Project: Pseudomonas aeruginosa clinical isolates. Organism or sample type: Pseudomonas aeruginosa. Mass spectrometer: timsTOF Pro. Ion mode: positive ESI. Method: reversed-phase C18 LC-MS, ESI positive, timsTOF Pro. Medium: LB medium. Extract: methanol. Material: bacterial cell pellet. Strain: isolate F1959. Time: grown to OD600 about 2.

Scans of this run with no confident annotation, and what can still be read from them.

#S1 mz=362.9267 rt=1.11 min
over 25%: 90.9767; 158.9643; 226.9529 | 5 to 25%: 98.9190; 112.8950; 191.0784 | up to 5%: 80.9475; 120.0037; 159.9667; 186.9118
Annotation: Likely inorganic or metal-containing ion.

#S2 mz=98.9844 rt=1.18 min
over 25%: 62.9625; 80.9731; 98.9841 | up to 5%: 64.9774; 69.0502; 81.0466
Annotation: Precursor loses H2O to 80.9731, 2 H2O to 62.9625.

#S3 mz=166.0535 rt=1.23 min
over 25%: 56.0480; 74.0228 [C2H4NO2+ (C3H8OS lost)] | 5 to 25%: 57.0545; 70.0630; 72.0788; 75.0257; 80.0659; 84.0799 [C5H10N+ (H2O3S lost)]; 102.0549 [C4H8NO2+ (CH4OS lost)]; 149.0268 [C5H9O3S+ (NH3 lost)]
Annotation: [M+H]+ of C5H11NO3S; best candidate, uncertain: Methionine sulfoxide, C[S+]([O-])CCC(N)C(=O)O. Likely class: Carboxylic acids and derivatives. A better scan would help confirm this.
Candidates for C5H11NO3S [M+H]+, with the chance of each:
  0.67 Methionine sulfoxide, C[S+]([O-])CCC(N)C(=O)O
  0.33 other

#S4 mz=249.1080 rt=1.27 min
over 25%: 74.0595 [C3H8NO+]; 84.0441 [C4H6NO+]; 120.0652 [C4H10NO3+]; 148.0608 [C5H10NO4+] | 5 to 25%: 57.0335 [C3H5O+]; 58.0639; 102.0555 [C4H8NO2+]; 130.0502 [C5H8NO3+]; 140.0719; 170.0446 [C7H8NO4+ (C2H9NO2 lost)]
Annotation: [M+H]+ of C9H16N2O6; a weak lead is Thr-Glu, CC(O)C(N)C(=O)NC(CCC(=O)O)C(=O)O or something close to it. Likely class: Carboxylic acids and derivatives.
Candidates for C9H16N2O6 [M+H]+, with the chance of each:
  0.68 Thr-Glu, CC(O)C(N)C(=O)NC(CCC(=O)O)C(=O)O
  0.32 other

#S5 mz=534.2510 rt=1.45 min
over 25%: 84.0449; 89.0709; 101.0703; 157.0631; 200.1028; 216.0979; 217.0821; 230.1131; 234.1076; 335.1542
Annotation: Small ions: 101.0703 C4H9N2O+, 89.0709 C3H9N2O+, 84.0449 C4H6NO+.

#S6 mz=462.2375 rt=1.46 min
over 25%: 70.0642; 72.0802 [C4H10N+]; 82.0655 [C5H8N+]; 84.0798; 112.0497 [C4H6N3O+]; 127.0875 [C6H11N2O+]; 191.0850; 244.1650 [C11H22N3O3+]; 245.1679; 462.2413 [C19H36N5O6S+ (precursor)]
Annotation: Ion formula probably C19H36N5O6S+. A better scan would help confirm this.

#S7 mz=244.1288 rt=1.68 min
over 25%: 56.0496 [C3H6N+]; 70.0641; 84.0437 [C4H6NO+]; 84.0796; 86.0957 [C5H12N+]; 88.0385 [C3H6NO2+]; 139.0507 [C6H7N2O2+]; 167.0449 [C7H7N2O3+ (C3H11NO lost)]; 181.0607 [C8H9N2O3+ (C2H9NO lost)]; 209.0562
Annotation: Composition C10H18N3O4+; not identified further.

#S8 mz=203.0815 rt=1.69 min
over 25%: 130.0638; 185.0708 [C11H9N2O+ (H2O lost)]; 203.0816 [C11H11N2O2+ (precursor)] | 5 to 25%: 66.0339 [C4H4N+]; 72.0807; 73.0269; 85.0375; 124.0401 [C6H6NO2+ (C5H5N lost)]; 142.0849; 186.0745
Annotation: [M+H]+ of C11H10N2O2; best candidate, uncertain: Vasicinone, O=c1c2ccccc2nc2n1CCC2O.
Candidates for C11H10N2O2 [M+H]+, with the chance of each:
  0.61 Vasicinone, O=c1c2ccccc2nc2n1CCC2O
  0.39 other

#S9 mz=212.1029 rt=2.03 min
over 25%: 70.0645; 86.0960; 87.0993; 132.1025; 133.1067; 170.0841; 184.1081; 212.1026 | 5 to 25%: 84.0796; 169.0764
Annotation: Ion C9H14N3O3+, likely [M+H]+ of C9H13N3O3; structure open.

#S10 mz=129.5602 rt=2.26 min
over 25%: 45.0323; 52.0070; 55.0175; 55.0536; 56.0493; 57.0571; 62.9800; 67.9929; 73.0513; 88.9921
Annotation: No confident match or formula.

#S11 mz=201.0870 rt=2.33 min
over 25%: 82.0291 [C4H4NO+]; 84.0435 [C4H6NO+]; 99.0546 [C4H7N2O+]; 184.0615 [C8H10NO4+ (NH3 lost)]; 185.0715 | 5 to 25%: 83.0602 [C4H7N2+]; 95.0587; 104.9937; 140.9487; 167.0599
Annotation: Ion C8H13N2O4+, likely [M+H]+ of C8H12N2O4; structure open.
Candidates, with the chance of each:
  0.05 CC(NC(=O)CCC(N)C(=O)O)C(=O)O as [M+H-H2O]+
  0.03 5-amino-5-oxo-2-(prop-2-enoylamino)pentanoic acid, C=CC(=O)NC(CCC(N)=O)C(=O)O as [M+H]+
  0.03 r-glutamyl alanine, CC(NC(=O)C(N)CCC(=O)O)C(=O)O as [M+H-H2O]+
  0.89 other

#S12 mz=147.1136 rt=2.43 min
over 25%: 74.0601 [C3H8NO+ (C3H7NO lost)] | 5 to 25%: 75.0224; 75.0609; 83.0833; 85.0826; 91.0547; 116.9846; 120.0418; 129.0484; 130.0086
Annotation: Ion formula probably C6H15N2O2+. A better scan would help confirm this.

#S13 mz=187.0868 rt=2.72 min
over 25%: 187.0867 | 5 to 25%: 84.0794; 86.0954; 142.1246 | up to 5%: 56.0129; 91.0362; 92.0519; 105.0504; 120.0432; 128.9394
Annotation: Ion formula probably C11H11N2O+.

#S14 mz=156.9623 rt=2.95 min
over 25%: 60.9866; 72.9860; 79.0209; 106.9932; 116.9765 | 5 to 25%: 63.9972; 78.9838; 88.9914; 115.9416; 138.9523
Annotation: Precursor loses H2O to 138.9523.

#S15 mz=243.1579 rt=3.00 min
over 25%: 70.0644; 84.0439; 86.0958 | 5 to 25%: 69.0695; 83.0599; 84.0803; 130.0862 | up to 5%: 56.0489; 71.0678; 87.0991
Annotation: Small ions: 86.0958 C5H12N+, 84.0803 C5H10N+, 83.0599 C4H7N2+, 70.0644 C4H8N+, 69.0695 C5H9+.

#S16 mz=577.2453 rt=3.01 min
over 25%: 72.0800 [C4H10N+]; 74.0593 [C3H8NO+]; 84.0437 [C4H6NO+]; 217.0813 [C8H13N2O5+]; 244.0926 [C9H14N3O5+] | 5 to 25%: 129.0665 [C5H9N2O2+]; 133.0602 [C4H9N2O3+]; 229.1176 [C10H17N2O4+]; 262.1017 [C7H14N6O5+•]; 316.1515 [C13H22N3O6+]
Annotation: Ion C22H37N6O12+, likely [M+H]+ of C22H36N6O12; structure open.
Candidates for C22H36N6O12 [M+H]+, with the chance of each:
  0.10 CC(C)C(NC(=O)C(CC(=O)O)NC(=O)C(N)C(C)O)C(=O)NC(CCC(=O)O)C(=O)NC(CC(N)=O)C(=O)O (in silico)
  0.90 other

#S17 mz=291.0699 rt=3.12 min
over 25%: 159.0285 | 5 to 25%: 70.0277; 72.0797; 81.0692 [C6H9+]; 82.0401 [C3H4N3+]; 86.0955; 127.0865 [C6H11N2O+]; 129.1004; 142.0835; 160.0304
Annotation: Ion formula probably C10H12N4NaO5+. A better scan would help confirm this.
Candidates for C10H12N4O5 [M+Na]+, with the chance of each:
  0.18 Inosine, O=c1nc[nH]c2c1ncn2C1OC(CO)C(O)C1O
  0.82 other

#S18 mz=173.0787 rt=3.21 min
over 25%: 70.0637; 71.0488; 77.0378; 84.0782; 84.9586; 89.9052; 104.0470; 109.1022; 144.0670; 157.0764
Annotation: No confident match or formula.

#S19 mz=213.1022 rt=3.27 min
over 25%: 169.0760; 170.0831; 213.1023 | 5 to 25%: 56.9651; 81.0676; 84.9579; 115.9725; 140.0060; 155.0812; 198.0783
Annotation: [M+H]+ of C13H12N2O; best candidate, uncertain: Harmine, COc1ccc2c(c1)[nH]c1c(C)nccc12.

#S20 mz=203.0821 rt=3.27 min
over 25%: 185.0711 [C11H9N2O+ (H2O lost)]; 203.0812 [C11H11N2O2+ (precursor)] | 5 to 25%: 60.9863; 86.0963; 115.0556; 130.0665; 156.0667; 165.0894; 176.0570; 186.0726
Annotation: [M+H]+ of C11H10N2O2; best candidate, uncertain: Vasicinone, O=c1c2ccccc2nc2n1CCC2O. Likely class: Diazanaphthalenes.
Candidates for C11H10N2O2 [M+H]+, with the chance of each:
  0.61 Vasicinone, O=c1c2ccccc2nc2n1CCC2O
  0.39 other

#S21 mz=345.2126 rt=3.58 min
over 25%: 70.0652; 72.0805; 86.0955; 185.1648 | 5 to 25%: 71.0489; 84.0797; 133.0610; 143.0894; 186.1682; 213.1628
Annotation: Ion formula probably C15H29N4O5+.

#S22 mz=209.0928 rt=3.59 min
over 25%: 65.0392 [C5H5+]; 70.0637; 74.0234 [C2H4NO2+]; 91.0539 [C7H7+]; 92.0502 [C6H6N+]; 94.0641; 118.0643 [C8H8N+ (C2H5NO3 lost)]; 120.0443 [C7H6NO+ (C3H7NO2 lost)]; 120.9528; 146.0608 [C9H8NO+ (CH5NO2 lost)]
Annotation: [M+H]+ of C10H12N2O3; best candidate, uncertain: Kynurenine, Nc1ccccc1C(=O)CC(N)C(=O)O.
Candidates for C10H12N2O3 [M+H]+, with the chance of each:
  0.57 Kynurenine, Nc1ccccc1C(=O)CC(N)C(=O)O
  0.43 other

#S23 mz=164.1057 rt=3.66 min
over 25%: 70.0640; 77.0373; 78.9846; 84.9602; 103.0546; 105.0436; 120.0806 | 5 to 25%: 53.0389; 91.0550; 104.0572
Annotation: Small ions: 120.0806 C8H10N+, 103.0546 C8H7+, 53.0389 C4H5+.

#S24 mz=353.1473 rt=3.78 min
over 25%: 120.0803 [C8H10N+]; 188.0687 [C9H11NNaO2+] | 5 to 25%: 84.0448 [C4H6NO+]; 87.0616; 99.0600; 103.0519; 110.0735; 145.0798; 166.0876 | up to 5%: 179.0410
Annotation: Ion formula probably C18H22N2NaO4+.

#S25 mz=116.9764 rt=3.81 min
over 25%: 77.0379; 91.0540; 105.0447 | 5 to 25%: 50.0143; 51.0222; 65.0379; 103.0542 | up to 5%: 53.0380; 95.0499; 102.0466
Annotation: Unassigned.

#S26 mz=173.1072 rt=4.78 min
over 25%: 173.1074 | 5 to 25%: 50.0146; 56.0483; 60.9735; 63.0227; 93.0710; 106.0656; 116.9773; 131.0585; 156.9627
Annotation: Ion formula probably C11H13N2+.

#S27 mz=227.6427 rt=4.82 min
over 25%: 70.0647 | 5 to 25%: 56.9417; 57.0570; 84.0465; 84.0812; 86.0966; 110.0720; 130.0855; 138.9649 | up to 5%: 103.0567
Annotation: No annotation.

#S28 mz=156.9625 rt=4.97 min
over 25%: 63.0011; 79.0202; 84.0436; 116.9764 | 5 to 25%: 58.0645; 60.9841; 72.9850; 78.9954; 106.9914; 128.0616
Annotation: Unknown.

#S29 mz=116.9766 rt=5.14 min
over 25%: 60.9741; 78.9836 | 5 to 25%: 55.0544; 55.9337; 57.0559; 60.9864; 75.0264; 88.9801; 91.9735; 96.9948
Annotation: Likely inorganic or metal-containing ion.

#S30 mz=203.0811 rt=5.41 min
over 25%: 185.0709 [C11H9N2O+ (H2O lost)]; 203.0817 [C11H11N2O2+ (precursor)] | 5 to 25%: 57.0701; 86.0953; 117.0570; 129.0560; 186.0763 | up to 5%: 65.0376; 104.0273; 110.0746
Annotation: [M+H]+ of C11H10N2O2; best candidate, uncertain: Vasicinone, O=c1c2ccccc2nc2n1CCC2O. Likely class: Diazanaphthalenes.
Candidates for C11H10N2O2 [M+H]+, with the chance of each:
  0.61 Vasicinone, O=c1c2ccccc2nc2n1CCC2O
  0.39 other
